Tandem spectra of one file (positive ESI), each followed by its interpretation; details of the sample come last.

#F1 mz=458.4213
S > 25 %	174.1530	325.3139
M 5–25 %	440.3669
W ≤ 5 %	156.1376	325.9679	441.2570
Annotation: Composition C27H56NO4+; not identified further. A better scan would help confirm this. Elutes at 889 s.

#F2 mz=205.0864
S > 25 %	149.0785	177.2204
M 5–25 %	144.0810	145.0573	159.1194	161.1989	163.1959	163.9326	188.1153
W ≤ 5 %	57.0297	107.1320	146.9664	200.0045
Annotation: Best ion formula, uncertain: C12H13O3+. A better scan would help confirm this. Some main peaks are unassigned, so the spectrum may be mixed. Elutes at 892 s.

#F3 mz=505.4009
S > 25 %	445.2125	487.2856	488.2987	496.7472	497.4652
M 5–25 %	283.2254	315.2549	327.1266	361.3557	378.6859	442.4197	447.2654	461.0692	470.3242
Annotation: Best ion formula, uncertain: C30H53N2O4+. A better scan would help confirm this. Elutes at 899 s.

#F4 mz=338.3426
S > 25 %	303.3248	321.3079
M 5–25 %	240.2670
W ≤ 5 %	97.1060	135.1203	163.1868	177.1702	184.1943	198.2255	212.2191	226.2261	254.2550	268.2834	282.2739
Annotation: Best ion formula, uncertain: C22H44NO+. A better scan would help confirm this. Some main peaks are unassigned, so the spectrum may be mixed. Elutes at 901 s.

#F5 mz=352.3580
S > 25 %	317.3215 [C23H41+ loss of H2O + NH3]	335.3321 [C23H43O+ loss of NH3]	352.3588 [C23H46NO+ precursor]
M 5–25 %	95.0856 [C7H11+]	97.1013 [C7H13+]	109.1015 [C8H13+]	111.1171 [C8H15+]	114.0917 [C6H12NO+]	121.1016 [C9H13+]	128.1075 [C7H14NO+]	135.1174 [C10H15+]	142.1232 [C8H16NO+]	149.1330 [C11H17+]	163.1487 [C12H19+]
Annotation: Tentatively the lipid FA 23:1 amide (C23H45NO, [M+H]+). Elutes at 901 s.

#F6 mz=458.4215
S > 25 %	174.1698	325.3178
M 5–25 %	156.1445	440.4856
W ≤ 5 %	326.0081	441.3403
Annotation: Composition C27H56NO4+; not identified further. A better scan would help confirm this. Elutes at 904 s.

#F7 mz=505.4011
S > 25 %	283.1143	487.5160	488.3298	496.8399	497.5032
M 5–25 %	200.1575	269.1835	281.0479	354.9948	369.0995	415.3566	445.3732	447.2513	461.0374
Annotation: Best ion formula, uncertain: C30H53N2O4+. A better scan would help confirm this. Some main peaks are unassigned, so the spectrum may be mixed. Elutes at 907 s.

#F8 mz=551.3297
S > 25 %	383.1423 [C22H24O4P+]	439.2049 [C26H32O4P+]
M 5–25 %	495.2677 [C30H40O4P+ loss of C4H8]
W ≤ 5 %	327.0789
Annotation: Tentatively bis(2,4-ditert-butylphenyl) phenyl phosphate, CC(C)(C)c1ccc(OP(=O)(Oc2ccccc2)Oc2ccc(C(C)(C)C)cc2C(C)(C)C)c(C(C)(C)C)c1 (C34H47O4P, [M+H]+). Elutes at 907 s.
Ranked candidates for C34H47O4P [M+H]+: bis(2,4-ditert-butylphenyl) phenyl phosphate, CC(C)(C)c1ccc(OP(=O)(Oc2ccccc2)Oc2ccc(C(C)(C)C)cc2C(C)(C)C)c(C(C)(C)C)c1: 0.55; something else: 0.45

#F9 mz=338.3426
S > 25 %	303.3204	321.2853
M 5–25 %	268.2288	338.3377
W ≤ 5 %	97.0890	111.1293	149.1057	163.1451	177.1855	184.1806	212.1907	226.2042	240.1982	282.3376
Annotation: Composition C22H44NO+; not identified further. A better scan would help confirm this. Some main peaks are unassigned, so the spectrum may be mixed. Elutes at 910 s.

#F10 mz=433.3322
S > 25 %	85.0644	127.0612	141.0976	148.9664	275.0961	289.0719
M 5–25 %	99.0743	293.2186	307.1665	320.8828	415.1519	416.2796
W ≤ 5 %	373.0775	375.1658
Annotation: Best ion formula, uncertain: C27H45O4+. A better scan would help confirm this. Some main peaks are unassigned, so the spectrum may be mixed. Elutes at 911 s.

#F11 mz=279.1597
S > 25 %	149.0239 [C8H5O3+]
M 5–25 %	279.1587 [C16H23O4+ precursor]
W ≤ 5 %	261.1493
Annotation: C16H23O4+; most likely C16H22O4 as [M+H]+. No structure assigned. Elutes at 913 s.
Ranked candidates for C16H22O4 [M+H]+: Dibutyl phthalate, CCCCOC(=O)c1ccccc1C(=O)OCCCC: 0.27; Diisobutyl phthalate, CC(C)COC(=O)c1ccccc1C(=O)OCC(C)C: 0.05; Octyl hydrogen phthalate, CCCCCCCCOC(=O)c1ccccc1C(=O)O: 0.05; something else: 0.63

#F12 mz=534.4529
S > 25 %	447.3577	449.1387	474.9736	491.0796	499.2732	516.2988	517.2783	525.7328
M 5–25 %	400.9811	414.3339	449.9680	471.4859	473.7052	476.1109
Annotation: Best ion formula, uncertain: C33H60NO4+. A better scan would help confirm this. Some main peaks are unassigned, so the spectrum may be mixed. Elutes at 916 s.

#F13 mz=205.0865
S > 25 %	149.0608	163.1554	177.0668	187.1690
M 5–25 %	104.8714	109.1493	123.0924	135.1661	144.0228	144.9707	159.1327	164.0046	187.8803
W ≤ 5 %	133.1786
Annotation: Best ion formula, uncertain: C12H13O3+. A better scan would help confirm this. Some main peaks are unassigned, so the spectrum may be mixed. Elutes at 917 s.

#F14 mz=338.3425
S > 25 %	303.3346	321.3162 [C22H41O+ loss of NH3]
M 5–25 %	254.2617
W ≤ 5 %	97.1197	111.1221	149.1559	156.1790	170.2097	184.1643	198.2106	212.2118	226.2324	268.3192	282.3096
Annotation: Composition C22H44NO+; not identified further. A better scan would help confirm this. Elutes at 920 s.

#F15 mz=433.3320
S > 25 %	98.9843	149.0238 [C8H5O3+]
M 5–25 %	210.9515
W ≤ 5 %	111.9897	124.9337	148.9504	160.0858	203.1032	208.9539	217.0945	285.0291	285.0422	327.8853	356.3048
Annotation: Best ion formula, uncertain: C27H45O4+. Elutes at 920 s.
Ranked candidates for C27H44O4 [M+H]+: 2-O-decyl 1-O-nonyl benzene-1,2-dicarboxylate, CCCCCCCCCCOC(=O)c1ccccc1C(=O)OCCCCCCCCC: 0.16; something else: 0.84

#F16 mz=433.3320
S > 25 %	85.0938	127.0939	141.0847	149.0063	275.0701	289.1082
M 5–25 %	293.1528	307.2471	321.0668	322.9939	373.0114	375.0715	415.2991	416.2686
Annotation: Best ion formula, uncertain: C27H45O4+. A better scan would help confirm this. Some main peaks are unassigned, so the spectrum may be mixed. Elutes at 922 s.

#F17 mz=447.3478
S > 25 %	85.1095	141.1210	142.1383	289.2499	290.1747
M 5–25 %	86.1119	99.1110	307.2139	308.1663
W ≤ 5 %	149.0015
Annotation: Composition C28H47O4+; not identified further. A better scan would help confirm this. Some main peaks are unassigned, so the spectrum may be mixed. Elutes at 927 s.

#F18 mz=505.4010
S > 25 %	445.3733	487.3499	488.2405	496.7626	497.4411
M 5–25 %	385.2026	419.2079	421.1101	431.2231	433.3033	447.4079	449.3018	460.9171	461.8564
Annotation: Best ion formula, uncertain: C30H53N2O4+. A better scan would help confirm this. Some main peaks are unassigned, so the spectrum may be mixed. Elutes at 927 s.

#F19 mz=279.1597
S > 25 %	149.0238 [C8H5O3+]
M 5–25 %	279.1578 [C16H23O4+ precursor]
Annotation: C16H23O4+; most likely C16H22O4 as [M+H]+. No structure assigned. Elutes at 928 s.
Ranked candidates for C16H22O4 [M+H]+: Dibutyl phthalate, CCCCOC(=O)c1ccccc1C(=O)OCCCC: 0.27; Diisobutyl phthalate, CC(C)COC(=O)c1ccccc1C(=O)OCC(C)C: 0.06; Octyl hydrogen phthalate, CCCCCCCCOC(=O)c1ccccc1C(=O)O: 0.05; something else: 0.62

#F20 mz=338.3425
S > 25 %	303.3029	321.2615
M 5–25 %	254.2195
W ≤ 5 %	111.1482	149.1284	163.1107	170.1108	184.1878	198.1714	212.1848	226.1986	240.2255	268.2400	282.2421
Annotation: Composition C22H44NO+; not identified further. A better scan would help confirm this. Some main peaks are unassigned, so the spectrum may be mixed. Elutes at 930 s.

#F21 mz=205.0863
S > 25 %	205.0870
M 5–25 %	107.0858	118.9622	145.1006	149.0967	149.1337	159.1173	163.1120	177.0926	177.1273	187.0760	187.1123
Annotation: Best ion formula, uncertain: C12H13O3+. A better scan would help confirm this. Elutes at 930 s.

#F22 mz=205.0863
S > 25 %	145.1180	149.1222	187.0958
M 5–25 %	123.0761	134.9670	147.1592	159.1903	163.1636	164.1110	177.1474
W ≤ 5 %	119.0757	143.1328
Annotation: Composition C12H13O3+; not identified further. A better scan would help confirm this. Some main peaks are unassigned, so the spectrum may be mixed. Elutes at 931 s.

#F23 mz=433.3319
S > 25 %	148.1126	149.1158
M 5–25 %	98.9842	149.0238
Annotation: Best ion formula, uncertain: C27H45O4+. A better scan would help confirm this. Some main peaks are unassigned, so the spectrum may be mixed. Elutes at 932 s.

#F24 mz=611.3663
S > 25 %	499.2409 [C32H36O3P+]
M 5–25 %	443.1786 [C28H28O3P+]	555.3035 [C36H44O3P+ loss of C4H8]
Annotation: Best ion formula, uncertain: C40H52O3P+. Elutes at 942 s.
Ranked candidates for C40H51O3P [M+H]+: CC(C)(C)c1ccc(OP(Oc2ccc(-c3ccccc3)cc2)Oc2ccc(C(C)(C)C)cc2C(C)(C)C)c(C(C)(C)C)c1 (in silico): 0.10; something else: 0.90

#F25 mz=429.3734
S > 25 %	165.0924 [C10H13O2+]	411.4050
M 5–25 %	163.1885	175.1323	191.1284	205.1408	219.1581	401.3940
W ≤ 5 %	149.1454	177.1007	233.1573	303.2440	317.2703	373.3248
Annotation: Best ion formula, uncertain: C29H49O2+. A better scan would help confirm this. Elutes at 943 s.

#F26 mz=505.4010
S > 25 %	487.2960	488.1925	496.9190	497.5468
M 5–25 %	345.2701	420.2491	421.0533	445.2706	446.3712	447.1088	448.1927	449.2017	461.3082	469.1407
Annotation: Best ion formula, uncertain: C30H53N2O4+. A better scan would help confirm this. Some main peaks are unassigned, so the spectrum may be mixed. Elutes at 950 s.

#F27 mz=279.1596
S > 25 %	149.0238 [C8H5O3+]
M 5–25 %	279.1579 [C16H23O4+ precursor]
Annotation: C16H23O4+; most likely C16H22O4 as [M+H]+. No structure assigned. Elutes at 950 s.
Ranked candidates for C16H22O4 [M+H]+: Dibutyl phthalate, CCCCOC(=O)c1ccccc1C(=O)OCCCC: 0.30; Diisobutyl phthalate, CC(C)COC(=O)c1ccccc1C(=O)OCC(C)C: 0.09; Octyl hydrogen phthalate, CCCCCCCCOC(=O)c1ccccc1C(=O)O: 0.07; something else: 0.54

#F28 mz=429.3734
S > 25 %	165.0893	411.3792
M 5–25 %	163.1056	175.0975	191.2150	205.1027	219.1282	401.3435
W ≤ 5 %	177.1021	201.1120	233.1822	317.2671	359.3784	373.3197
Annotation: Best ion formula, uncertain: C29H49O2+. A better scan would help confirm this. Some main peaks are unassigned, so the spectrum may be mixed. Elutes at 952 s.

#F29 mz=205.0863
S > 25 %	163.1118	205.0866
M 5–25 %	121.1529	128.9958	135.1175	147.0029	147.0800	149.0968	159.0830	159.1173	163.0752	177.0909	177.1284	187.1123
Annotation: Best ion formula, uncertain: C12H13O3+. A better scan would help confirm this. Elutes at 953 s.

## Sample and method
Instrument: LTQ Velos ETD
Study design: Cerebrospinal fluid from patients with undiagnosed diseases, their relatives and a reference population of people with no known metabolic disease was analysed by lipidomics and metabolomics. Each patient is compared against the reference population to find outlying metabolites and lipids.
Run type: pooled QC
Method: LC-MS/MS lipidomics, positive mode
Data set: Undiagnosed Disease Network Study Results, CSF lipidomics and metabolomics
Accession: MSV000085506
